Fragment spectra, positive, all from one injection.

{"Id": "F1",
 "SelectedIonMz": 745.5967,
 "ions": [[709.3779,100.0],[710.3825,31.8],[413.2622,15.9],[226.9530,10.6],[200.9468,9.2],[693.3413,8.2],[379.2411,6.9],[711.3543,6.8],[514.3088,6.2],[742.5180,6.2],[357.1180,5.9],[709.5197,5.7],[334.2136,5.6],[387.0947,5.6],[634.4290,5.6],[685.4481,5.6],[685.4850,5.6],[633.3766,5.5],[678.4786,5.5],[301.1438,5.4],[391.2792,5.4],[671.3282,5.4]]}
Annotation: Tentative composition C44H82NaO7+. Another ion of the same compound would help confirm this. Much of the strong signal is not assigned to this ion. Retention 10.2 min.

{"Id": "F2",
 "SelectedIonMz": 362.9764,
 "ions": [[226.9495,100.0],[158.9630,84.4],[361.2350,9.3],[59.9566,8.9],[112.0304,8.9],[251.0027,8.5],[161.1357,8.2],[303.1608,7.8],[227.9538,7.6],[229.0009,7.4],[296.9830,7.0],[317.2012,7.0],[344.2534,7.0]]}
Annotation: Reads as inorganic or metal-containing ion. A better scan would help confirm this. Retention 11.7 min.

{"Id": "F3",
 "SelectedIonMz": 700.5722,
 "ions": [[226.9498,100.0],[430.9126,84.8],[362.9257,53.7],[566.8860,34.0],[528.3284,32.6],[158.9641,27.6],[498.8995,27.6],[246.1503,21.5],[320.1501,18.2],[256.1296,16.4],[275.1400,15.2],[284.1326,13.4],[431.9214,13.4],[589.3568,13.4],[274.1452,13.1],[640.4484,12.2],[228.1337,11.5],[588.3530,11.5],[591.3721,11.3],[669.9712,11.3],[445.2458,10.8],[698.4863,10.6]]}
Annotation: Tentative composition C40H78NO8+. Much of the strong signal is not assigned to this ion. Retention 11.0 min.

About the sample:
Sample origin: Cyanobacteria
Instrument: maXis
Preparation in this study: Cyanobacterial extracts fractionated in 96-well plates, analyzed by LC-ESI-qToF MS/MS on a maXis instrument.
Sample metadata: method: LC-ESI-qToF MS/MS, maXis
Dataset: Cyanobacteria
